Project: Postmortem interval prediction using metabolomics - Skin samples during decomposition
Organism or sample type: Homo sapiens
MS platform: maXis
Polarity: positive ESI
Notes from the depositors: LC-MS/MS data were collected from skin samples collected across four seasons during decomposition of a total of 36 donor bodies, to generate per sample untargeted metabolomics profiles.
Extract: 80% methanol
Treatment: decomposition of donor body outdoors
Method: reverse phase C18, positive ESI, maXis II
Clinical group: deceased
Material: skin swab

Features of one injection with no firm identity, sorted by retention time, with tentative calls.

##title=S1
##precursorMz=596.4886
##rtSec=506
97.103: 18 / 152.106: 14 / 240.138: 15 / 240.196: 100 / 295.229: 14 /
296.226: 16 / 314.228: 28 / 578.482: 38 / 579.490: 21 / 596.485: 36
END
Losses from the precursor: H2O to 578.482. Low-mass fragments fit 97.103 C7H13+.

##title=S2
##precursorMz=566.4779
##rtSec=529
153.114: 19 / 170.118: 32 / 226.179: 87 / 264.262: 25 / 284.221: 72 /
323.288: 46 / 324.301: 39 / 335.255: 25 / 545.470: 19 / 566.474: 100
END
Best ion formula, uncertain: C34H64NO5+.

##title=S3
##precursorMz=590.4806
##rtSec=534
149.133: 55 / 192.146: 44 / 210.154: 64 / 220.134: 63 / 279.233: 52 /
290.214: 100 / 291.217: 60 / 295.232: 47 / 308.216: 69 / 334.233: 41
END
Unknown.
